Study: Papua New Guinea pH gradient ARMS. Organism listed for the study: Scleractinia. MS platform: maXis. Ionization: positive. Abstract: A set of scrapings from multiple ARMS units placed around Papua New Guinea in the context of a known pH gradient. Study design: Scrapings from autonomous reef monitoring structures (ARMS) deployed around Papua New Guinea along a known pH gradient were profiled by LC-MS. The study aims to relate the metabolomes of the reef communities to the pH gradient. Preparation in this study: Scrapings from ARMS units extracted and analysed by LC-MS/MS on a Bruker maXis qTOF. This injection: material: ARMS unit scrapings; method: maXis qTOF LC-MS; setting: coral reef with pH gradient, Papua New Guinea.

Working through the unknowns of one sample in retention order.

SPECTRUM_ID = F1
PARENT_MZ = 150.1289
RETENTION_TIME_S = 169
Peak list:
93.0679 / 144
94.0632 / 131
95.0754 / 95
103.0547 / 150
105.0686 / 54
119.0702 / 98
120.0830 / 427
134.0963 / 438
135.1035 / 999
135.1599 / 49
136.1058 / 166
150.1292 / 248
Best ion formula, uncertain: C10H16N+. A better scan would help confirm this.
Peaks:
- 93.0679 = C7H9+ (loss of C3H7N)
- 94.0632 = C6H8N+ (loss of C4H8)
- 105.0686 = C8H9+ (loss of C2H7N)
- 134.0963 = C9H12N+ (loss of CH4)
- 150.1292 = precursor

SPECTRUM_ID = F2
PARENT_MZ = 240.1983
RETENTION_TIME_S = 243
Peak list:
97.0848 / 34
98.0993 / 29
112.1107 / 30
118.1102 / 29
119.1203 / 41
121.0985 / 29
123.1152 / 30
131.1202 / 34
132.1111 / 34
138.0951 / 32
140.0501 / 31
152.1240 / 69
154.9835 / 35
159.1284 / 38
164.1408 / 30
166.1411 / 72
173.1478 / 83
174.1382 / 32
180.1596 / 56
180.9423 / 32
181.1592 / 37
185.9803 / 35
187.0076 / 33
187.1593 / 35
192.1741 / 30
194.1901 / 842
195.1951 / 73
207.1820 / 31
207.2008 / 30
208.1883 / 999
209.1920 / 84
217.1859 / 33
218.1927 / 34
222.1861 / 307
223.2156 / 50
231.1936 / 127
Best ion formula, uncertain: C14H26NO2+.
Peaks:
- 194.1901 = C13H24N+ (loss of CH2O2)
- 222.1861 = C14H24NO+ (loss of H2O)

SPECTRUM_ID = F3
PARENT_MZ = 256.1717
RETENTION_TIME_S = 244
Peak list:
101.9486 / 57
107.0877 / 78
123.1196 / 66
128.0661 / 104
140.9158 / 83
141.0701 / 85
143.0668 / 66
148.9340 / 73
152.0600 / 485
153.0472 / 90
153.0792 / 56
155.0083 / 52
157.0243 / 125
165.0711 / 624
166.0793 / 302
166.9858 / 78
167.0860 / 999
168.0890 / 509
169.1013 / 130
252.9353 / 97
Best ion formula, uncertain: C17H22NO+. A better scan would help confirm this.

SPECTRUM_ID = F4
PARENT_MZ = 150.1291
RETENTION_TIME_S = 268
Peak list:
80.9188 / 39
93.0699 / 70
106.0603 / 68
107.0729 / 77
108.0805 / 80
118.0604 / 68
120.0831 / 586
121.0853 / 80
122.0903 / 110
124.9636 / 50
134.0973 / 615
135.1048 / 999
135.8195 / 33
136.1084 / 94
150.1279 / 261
Best ion formula, uncertain: C10H16N+. A better scan would help confirm this.
Peaks:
- 93.0699 = C7H9+ (loss of C3H7N)
- 108.0805 = C7H10N+ (loss of C3H6)
- 134.0973 = C9H12N+ (loss of CH4)
- 150.1279 = precursor

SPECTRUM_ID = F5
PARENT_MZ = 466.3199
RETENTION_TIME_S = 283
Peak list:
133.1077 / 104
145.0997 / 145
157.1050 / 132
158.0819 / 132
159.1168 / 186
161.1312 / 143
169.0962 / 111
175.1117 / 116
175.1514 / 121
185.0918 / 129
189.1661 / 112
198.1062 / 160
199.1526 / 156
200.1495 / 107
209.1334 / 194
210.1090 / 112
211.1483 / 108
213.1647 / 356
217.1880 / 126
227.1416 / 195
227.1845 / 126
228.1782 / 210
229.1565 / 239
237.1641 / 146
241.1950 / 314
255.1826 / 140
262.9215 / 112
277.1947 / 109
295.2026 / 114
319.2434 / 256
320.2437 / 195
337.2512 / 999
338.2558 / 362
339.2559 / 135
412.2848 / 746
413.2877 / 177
Likely glycocholic acid, CC(CCC(=O)NCC(=O)O)C1CCC2C3C(O)CC4CC(O)CCC4(C)C3CC(O)C12C or a close isomer (C26H43NO6, [M+H]+). Class: Steroids and steroid derivatives.
Peaks:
- 145.0997 = C11H13+
- 158.0819 = C7H12NO3+
- 159.1168 = C12H15+
- 161.1312 = C12H17+
- 175.1117 = C12H15O+
- 209.1334 = C16H17+
- 211.1483 = C16H19+
- 213.1647 = C16H21+
- 227.1416 = C16H19O+
- 229.1565 = C16H21O+
- 237.1641 = C18H21+
- 241.1950 = C18H25+
- 320.2437 = C16H34NO5+ (loss of C10H10O)
- 337.2512 = C24H33O+ (loss of C2H11NO5)
- 412.2848 = C26H38NO3+ (loss of 3 H2O)

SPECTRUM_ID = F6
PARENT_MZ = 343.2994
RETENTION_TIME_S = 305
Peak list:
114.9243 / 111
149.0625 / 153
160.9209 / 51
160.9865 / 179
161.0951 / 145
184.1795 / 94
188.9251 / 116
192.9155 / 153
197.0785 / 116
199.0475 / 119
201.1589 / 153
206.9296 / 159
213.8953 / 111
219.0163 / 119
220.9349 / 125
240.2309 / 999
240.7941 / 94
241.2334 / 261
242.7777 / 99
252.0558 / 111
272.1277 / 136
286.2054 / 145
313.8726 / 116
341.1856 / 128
The ion is C19H39N2O3+. A better scan would help confirm this. Much of the strong signal is not assigned to this ion.

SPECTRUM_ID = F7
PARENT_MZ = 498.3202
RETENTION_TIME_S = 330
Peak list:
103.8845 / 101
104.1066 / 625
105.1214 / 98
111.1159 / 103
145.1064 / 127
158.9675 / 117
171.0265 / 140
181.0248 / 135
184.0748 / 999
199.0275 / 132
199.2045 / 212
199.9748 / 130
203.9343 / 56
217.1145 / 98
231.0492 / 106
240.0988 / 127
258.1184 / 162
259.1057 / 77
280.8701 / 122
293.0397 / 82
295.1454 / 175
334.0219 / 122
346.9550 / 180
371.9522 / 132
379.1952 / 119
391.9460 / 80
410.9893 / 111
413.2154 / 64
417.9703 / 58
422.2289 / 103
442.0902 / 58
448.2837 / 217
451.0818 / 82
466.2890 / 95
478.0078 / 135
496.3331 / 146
Best ion formula, uncertain: C23H49NO8P+.
Peaks:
- 104.1066 = C5H14NO+
- 111.1159 = C8H15+
- 158.9675 = CH4O7P+
- 171.0265 = C7H7O5+
- 181.0248 = C5H10O5P+
- 199.2045 = C13H27O+
- 259.1057 = C12H20O4P+
- 448.2837 = C22H43NO6P+ (loss of CH6O2)
- 466.2890 = C22H45NO7P+ (loss of CH4O)

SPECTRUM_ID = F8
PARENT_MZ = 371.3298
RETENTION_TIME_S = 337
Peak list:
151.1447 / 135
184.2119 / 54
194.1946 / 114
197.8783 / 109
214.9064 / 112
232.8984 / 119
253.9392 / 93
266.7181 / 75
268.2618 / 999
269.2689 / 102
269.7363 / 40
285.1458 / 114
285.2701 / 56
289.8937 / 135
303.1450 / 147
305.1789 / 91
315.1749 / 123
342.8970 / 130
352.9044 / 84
Best ion formula, uncertain: C21H43N2O3+. A better scan would help confirm this. Much of the strong signal is not assigned to this ion.

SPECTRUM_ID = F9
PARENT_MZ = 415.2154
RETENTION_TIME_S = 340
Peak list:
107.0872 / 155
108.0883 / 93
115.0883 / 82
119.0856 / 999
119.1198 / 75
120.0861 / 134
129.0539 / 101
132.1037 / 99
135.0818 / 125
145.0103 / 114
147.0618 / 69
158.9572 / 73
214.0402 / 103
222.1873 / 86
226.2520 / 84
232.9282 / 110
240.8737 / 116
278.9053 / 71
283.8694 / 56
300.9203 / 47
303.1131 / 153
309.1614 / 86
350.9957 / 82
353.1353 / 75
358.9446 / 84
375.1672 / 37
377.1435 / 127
Best ion formula, uncertain: C24H31O6+.
Peaks:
- 119.0856 = C9H11+
- 129.0539 = C6H9O3+
- 135.0818 = C9H11O+
- 353.1353 = C21H21O5+ (loss of C3H10O)

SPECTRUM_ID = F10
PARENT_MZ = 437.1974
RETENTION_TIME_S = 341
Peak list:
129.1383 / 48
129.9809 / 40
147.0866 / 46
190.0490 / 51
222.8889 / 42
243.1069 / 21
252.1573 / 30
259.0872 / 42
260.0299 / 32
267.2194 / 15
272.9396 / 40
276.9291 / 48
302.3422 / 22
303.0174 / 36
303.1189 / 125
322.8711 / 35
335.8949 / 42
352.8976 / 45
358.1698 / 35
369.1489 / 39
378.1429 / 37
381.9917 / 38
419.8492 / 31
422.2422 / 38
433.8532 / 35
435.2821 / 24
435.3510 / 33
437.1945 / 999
Best ion formula, uncertain: C24H30NaO6+. Another ion of the same compound would help confirm this.

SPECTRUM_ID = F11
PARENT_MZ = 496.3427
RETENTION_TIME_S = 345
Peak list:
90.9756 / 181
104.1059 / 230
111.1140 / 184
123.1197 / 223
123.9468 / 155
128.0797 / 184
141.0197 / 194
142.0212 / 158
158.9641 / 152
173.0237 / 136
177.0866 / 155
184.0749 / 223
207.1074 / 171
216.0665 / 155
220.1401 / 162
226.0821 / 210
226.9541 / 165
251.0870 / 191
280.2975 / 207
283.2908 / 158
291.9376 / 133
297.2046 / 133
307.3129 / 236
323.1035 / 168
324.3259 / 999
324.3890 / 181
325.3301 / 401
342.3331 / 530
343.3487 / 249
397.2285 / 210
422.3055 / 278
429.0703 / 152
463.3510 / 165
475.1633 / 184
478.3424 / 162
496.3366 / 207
Best ion formula, uncertain: C24H51NO7P+. A better scan would help confirm this.

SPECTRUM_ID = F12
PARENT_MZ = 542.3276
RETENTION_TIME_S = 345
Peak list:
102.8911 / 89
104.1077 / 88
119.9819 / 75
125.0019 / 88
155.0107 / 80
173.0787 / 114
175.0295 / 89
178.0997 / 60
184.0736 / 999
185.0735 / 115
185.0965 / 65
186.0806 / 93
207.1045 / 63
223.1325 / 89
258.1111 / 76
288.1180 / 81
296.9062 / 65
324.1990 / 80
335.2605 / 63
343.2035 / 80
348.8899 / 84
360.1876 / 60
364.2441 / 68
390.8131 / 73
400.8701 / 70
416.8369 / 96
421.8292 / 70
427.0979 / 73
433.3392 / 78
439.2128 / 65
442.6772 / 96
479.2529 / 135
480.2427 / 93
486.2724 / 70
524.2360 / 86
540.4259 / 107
A weak lead: LPC 20:5, C28H48NO7P, [M+H]+.
Peaks:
- 104.1077 = C5H14NO+
- 173.0787 = C8H13O4+
- 185.0965 = C13H13O+
- 223.1325 = C13H19O3+
- 288.1180 = C9H23NO7P+
- 335.2605 = C21H35O3+
- 343.2035 = C18H32O4P+ (loss of C10H17NO3)
- 479.2529 = C26H40O6P+ (loss of C2H9NO)

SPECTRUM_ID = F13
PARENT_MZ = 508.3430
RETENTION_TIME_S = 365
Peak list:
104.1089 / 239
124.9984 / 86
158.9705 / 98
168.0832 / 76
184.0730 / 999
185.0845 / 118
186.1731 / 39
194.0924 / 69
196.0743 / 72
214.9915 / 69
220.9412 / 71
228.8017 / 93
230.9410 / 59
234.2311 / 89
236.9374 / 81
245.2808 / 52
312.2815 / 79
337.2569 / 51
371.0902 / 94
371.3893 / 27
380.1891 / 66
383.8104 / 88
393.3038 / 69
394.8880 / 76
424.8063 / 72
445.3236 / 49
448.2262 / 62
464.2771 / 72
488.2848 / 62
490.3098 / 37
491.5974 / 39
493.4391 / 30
A weak lead: LPC 17:1, C25H50NO7P, [M+H]+.
Peaks:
- 124.9984 = C2H6O4P+
- 194.0924 = C7H17NO3P+
- 464.2771 = C22H43NO7P+ (loss of C3H8)

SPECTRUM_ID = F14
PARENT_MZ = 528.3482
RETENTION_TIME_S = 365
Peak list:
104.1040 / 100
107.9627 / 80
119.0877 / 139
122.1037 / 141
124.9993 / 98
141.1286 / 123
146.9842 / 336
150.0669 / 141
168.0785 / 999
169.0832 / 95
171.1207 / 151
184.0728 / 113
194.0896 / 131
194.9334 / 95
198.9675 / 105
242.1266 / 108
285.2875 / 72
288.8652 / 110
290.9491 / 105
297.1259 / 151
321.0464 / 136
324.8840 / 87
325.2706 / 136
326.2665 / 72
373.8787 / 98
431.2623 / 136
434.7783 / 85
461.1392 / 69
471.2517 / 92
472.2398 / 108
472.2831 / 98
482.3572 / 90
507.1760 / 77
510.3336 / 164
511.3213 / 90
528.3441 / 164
Best ion formula, uncertain: C28H51NO6P+. A better scan would help confirm this.
Peaks:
- 124.9993 = C2H6O4P+
- 141.1286 = C9H17O+
- 146.9842 = C4H4O4P+
- 184.0728 = C5H15NO4P+
- 297.1259 = C15H22O4P+
- 325.2706 = C20H37O3+
- 326.2665 = C19H36NO3+
- 472.2831 = C24H43NO6P+ (loss of C4H8)
- 510.3336 = C28H49NO5P+ (loss of H2O)
- 511.3213 = C28H48O6P+ (loss of NH3)
- 528.3441 = precursor

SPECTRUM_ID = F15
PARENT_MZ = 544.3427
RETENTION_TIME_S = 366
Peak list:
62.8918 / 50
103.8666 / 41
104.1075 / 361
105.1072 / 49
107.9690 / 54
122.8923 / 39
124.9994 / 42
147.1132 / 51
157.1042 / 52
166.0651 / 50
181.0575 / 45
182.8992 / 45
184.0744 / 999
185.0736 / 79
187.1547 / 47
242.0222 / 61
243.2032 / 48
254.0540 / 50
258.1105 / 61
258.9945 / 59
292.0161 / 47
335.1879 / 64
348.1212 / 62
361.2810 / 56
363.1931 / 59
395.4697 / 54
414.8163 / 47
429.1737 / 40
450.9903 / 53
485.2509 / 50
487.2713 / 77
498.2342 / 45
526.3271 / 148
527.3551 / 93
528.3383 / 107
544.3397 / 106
Likely the lipid LPC 20:4 (C28H50NO7P, [M+H]+).
Peaks:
- 104.1075 = C5H14NO+
- 124.9994 = C2H6O4P+
- 166.0651 = C12H8N+
- 348.1212 = C14H23NO7P+ (loss of C14H28)
- 363.1931 = C17H32O6P+ (loss of C11H19NO)
- 526.3271 = C28H49NO6P+ (loss of H2O)
- 544.3397 = precursor
